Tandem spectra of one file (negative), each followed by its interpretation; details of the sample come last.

Scan(Id="F1", Pepmass=242.9666, Energy=77, mz_array=[196.6180,61.4744,59.0140,56.3093,53.9003], intensity_array=[11.38,12.32,100.00,10.82,11.11], annotation=["","","C2H3O2-","",""])
-> Best ion formula, uncertain: C9H8BrO3-. A better scan would help confirm this. Elutes at 5.6 min.
Possible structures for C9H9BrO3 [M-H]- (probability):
  14% (3-bromo-4-hydroxyphenyl)methyl acetate, CC(=O)OCc1ccc(O)c(Br)c1
  86% something else

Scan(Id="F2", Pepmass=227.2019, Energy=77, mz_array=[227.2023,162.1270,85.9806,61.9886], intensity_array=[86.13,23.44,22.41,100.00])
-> Composition C14H27O2-; not identified further. Much of the strong signal is not assigned to this ion. The spectrum may be mixed. Elutes at 5.6 min.

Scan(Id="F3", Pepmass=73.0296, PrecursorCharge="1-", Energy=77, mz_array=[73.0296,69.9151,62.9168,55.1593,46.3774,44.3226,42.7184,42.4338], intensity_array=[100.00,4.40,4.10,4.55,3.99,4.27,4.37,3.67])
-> Best ion formula, uncertain: C3H5O2-. A better scan would help confirm this. Elutes at 5.6 min.

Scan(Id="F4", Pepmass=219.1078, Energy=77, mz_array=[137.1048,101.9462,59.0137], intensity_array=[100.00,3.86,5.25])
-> Best ion formula, uncertain: C9H16NO5-. What was isolated is the M+1 isotope of that ion. Elutes at 5.6 min.

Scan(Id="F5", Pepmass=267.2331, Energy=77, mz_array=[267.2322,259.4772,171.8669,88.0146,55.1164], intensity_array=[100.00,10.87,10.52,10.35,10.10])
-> Composition C17H31O2-; not identified further. A better scan would help confirm this. Elutes at 5.6 min.

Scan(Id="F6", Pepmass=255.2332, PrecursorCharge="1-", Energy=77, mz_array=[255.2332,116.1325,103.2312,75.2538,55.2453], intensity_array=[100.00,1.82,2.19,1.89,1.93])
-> Best ion formula, uncertain: C16H31O2-. A better scan would help confirm this. Elutes at 5.6 min.

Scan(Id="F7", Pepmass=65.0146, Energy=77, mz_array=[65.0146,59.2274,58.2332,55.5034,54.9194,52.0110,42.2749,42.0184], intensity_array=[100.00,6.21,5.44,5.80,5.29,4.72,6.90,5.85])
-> Ion C3HN2-, likely [M-H]- of C3H2N2; structure open. Elutes at 5.6 min.

Scan(Id="F8", Pepmass=141.0171, Energy=77, mz_array=[72.2642,67.3836,59.0139], intensity_array=[1.04,1.05,100.00], annotation=["","","C2H3O2- (loss of C2H3NaO2)"])
-> Best ion formula, uncertain: C4H6NaO4-. This ion alone may not settle the call. Elutes at 5.6 min.

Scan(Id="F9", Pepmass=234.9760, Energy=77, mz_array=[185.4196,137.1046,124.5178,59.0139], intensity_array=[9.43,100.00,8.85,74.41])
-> Likely inorganic or metal-containing ion. A better scan would help confirm this. The spectrum may be mixed. Elutes at 5.6 min.

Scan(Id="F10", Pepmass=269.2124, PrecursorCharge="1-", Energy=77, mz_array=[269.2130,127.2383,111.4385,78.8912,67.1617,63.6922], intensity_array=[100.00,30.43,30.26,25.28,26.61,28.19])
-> Best ion formula, uncertain: C16H29O3-. A better scan would help confirm this. Elutes at 5.6 min.

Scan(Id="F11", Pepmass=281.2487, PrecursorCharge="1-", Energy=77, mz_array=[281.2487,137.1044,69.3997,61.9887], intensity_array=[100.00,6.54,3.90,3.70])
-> Composition C18H33O2-; not identified further. A better scan would help confirm this. Elutes at 5.6 min.

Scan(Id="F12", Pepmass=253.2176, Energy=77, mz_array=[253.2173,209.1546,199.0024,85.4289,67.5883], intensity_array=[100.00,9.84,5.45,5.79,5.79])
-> Composition C16H29O2-; not identified further. A better scan would help confirm this. Elutes at 5.6 min.

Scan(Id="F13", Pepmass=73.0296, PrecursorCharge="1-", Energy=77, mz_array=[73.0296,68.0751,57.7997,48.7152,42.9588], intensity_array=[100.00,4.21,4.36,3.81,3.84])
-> Composition C3H5O2-; not identified further. A better scan would help confirm this. Elutes at 5.6 min.

Scan(Id="F14", Pepmass=242.9667, Energy=77, mz_array=[94.3864,59.0139,58.1821], intensity_array=[12.66,100.00,12.09], annotation=["","C2H3O2-",""])
-> Best ion formula, uncertain: C9H8BrO3-. A better scan would help confirm this. Elutes at 5.6 min.
Possible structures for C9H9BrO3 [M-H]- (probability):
  14% (3-bromo-4-hydroxyphenyl)methyl acetate, CC(=O)OCc1ccc(O)c(Br)c1
  86% something else

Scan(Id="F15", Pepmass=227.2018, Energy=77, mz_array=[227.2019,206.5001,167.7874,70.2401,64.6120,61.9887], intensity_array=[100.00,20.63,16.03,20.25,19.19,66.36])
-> Composition C14H27O2-; not identified further. A better scan would help confirm this. The spectrum may be mixed. Elutes at 5.6 min.

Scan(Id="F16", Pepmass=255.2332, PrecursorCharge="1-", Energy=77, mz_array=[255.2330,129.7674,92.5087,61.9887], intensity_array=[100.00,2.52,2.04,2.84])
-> Composition C16H31O2-; not identified further. A better scan would help confirm this. Elutes at 5.6 min.

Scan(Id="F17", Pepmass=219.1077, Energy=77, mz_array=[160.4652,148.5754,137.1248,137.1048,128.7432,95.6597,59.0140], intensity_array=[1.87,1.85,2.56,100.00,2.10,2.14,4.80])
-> Best ion formula, uncertain: C9H16NO5-. What was isolated is the M+1 isotope of that ion. Elutes at 5.6 min.

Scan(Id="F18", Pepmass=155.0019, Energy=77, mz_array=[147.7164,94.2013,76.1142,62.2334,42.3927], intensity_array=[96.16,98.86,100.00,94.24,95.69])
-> Best ion formula, uncertain: C3H7O5S-. This ion alone may not settle the call. Much of the strong signal is not assigned to this ion. Elutes at 5.6 min.

Scan(Id="F19", Pepmass=141.0171, Energy=77, mz_array=[75.1258,59.0139,46.5965], intensity_array=[1.33,100.00,1.06], annotation=["","C2H3O2- (loss of C2H3NaO2)",""])
-> Best ion formula, uncertain: C4H6NaO4-. This ion alone may not settle the call. Elutes at 5.6 min.

Scan(Id="F20", Pepmass=89.0245, Energy=77, mz_array=[89.0245,66.8448,55.8565,43.0190], intensity_array=[100.00,6.92,6.41,25.34], annotation=["precursor","","","C2H3O- (loss of CH2O2)"])
-> Composition C3H5O3-; not identified further. A better scan would help confirm this. Elutes at 5.6 min.

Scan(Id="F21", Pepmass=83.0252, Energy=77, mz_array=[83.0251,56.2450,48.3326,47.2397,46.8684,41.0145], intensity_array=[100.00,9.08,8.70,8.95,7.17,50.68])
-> Composition C3H3N2O-; not identified further. A better scan would help confirm this. Elutes at 5.6 min.

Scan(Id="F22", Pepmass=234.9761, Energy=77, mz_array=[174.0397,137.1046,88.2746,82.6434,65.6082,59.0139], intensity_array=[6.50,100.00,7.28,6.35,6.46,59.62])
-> Likely inorganic or metal-containing ion. A better scan would help confirm this. The spectrum may be mixed. Elutes at 5.7 min.

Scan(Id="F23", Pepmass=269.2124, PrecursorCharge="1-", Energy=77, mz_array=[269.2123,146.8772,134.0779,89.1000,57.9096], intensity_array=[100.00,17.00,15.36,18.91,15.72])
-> Best ion formula, uncertain: C16H29O3-. Elutes at 5.7 min.

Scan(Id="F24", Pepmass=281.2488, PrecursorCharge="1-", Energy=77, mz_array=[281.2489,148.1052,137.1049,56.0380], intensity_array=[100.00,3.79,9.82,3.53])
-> Composition C18H33O2-; not identified further. Elutes at 5.7 min.

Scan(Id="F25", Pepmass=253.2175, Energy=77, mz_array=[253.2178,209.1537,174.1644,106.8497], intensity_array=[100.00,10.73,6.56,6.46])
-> Ion C16H29O2-, likely [M-H]- of C16H30O2; structure open. Elutes at 5.7 min.

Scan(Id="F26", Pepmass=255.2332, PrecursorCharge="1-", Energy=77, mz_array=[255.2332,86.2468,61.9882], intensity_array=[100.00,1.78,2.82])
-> Composition C16H31O2-; not identified further. A better scan would help confirm this. Elutes at 5.7 min.

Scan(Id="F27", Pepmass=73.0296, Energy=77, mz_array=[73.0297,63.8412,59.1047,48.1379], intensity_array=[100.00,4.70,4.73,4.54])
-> Best ion formula, uncertain: C3H5O2-. A better scan would help confirm this. Elutes at 5.7 min.

Scan(Id="F28", Pepmass=242.9666, Energy=77, mz_array=[212.8276,205.4253,113.0163,97.7846,97.1493,59.0140], intensity_array=[12.35,11.11,11.31,12.19,9.93,100.00], annotation=["","","","","","C2H3O2-"])
-> Best ion formula, uncertain: C9H8BrO3-. Elutes at 5.7 min.
Possible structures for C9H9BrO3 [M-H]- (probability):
  26% (3-bromo-4-hydroxyphenyl)methyl acetate, CC(=O)OCc1ccc(O)c(Br)c1
  74% something else

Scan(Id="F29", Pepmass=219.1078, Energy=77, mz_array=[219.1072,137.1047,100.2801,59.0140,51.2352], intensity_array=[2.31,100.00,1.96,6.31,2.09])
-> Best ion formula, uncertain: C9H16NO5-. What was isolated is the M+1 isotope of that ion. Elutes at 5.7 min.

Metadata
Organism: Escherichia coli
Acquired on: Thermo Orbitrap Exploris 240
Sample: strain: clinical isolate; treatment: untreated growth control; time: 2 h; material: bacterial cell pellet
Title: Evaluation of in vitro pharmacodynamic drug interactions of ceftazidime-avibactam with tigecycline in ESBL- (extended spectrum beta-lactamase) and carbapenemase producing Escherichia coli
